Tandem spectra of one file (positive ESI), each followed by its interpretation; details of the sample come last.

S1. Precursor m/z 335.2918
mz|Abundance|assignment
95.085|0.24|C7H11+
97.101|0.04|C7H13+
107.085|0.02|C8H11+
109.100|0.19|C8H13+
119.084|0.02|C9H11+
121.100|0.04|C9H13+
123.116|0.17|C9H15+
131.085|0.02|C10H11+
133.100|0.03|C10H13+
135.116|0.04|C10H15+
137.131|0.08|C10H17+ (C12H22O2 lost)
141.126|0.04|C9H17O+ (C13H22O lost)
147.116|0.02|C11H15+ (C11H24O2 lost)
149.131|0.03|C11H17+ (C11H22O2 lost)
151.147|0.04|C11H19+ (C11H20O2 lost)
161.131|0.05|C12H17+ (C10H22O2 lost)
163.147|0.02|C12H19+ (C10H20O2 lost)
165.162|0.02|C12H21+ (C10H18O2 lost)
173.131|0.03|C13H17+ (C9H22O2 lost)
179.141|0.03|C12H19O+ (C10H20O lost)
187.147|0.03|
237.183|0.02|C15H25O2+ (C7H14 lost)
251.199|0.03|C16H27O2+ (C6H12 lost)
265.214|0.02|C17H29O2+ (C5H10 lost)
289.287|0.02|C21H37+ (CH2O2 lost)
299.271|0.04|C22H35+ (2 H2O lost)
317.281|0.18|C22H37O+ (H2O lost)
335.292|1.00|precursor
Annotation: C22H39O2+; most likely C22H38O2 as [M+H]+. No structure assigned. Class: Fatty Acyls. Elutes at 18.8 min.

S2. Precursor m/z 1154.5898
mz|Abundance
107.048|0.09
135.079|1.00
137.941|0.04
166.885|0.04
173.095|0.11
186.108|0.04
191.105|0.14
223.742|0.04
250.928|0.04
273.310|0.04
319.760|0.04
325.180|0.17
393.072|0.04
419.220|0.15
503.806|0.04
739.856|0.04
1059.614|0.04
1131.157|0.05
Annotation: Fragments with one fitting formula: 135.079 C9H11O+, 107.048 C7H7O+. Formula: undetermined. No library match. Elutes at 18.8 min.

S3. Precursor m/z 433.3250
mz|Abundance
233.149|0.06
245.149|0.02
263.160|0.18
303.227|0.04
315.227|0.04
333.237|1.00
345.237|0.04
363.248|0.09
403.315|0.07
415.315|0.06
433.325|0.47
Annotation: Ranked ion formulas (unconfirmed): C25H46NaO4+ 0.28. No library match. Elutes at 18.8 min.

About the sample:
Sample origin: Homo sapiens
MS platform: LTQ Orbitrap Velos
Preparation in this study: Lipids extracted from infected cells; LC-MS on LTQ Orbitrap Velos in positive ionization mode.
This injection: treatment: mock infection; dose: MOI 5; method: lipidomics, positive ionization, LTQ Orbitrap Velos; material: cells; time: 36 h post-infection; strain: 2B4
Project: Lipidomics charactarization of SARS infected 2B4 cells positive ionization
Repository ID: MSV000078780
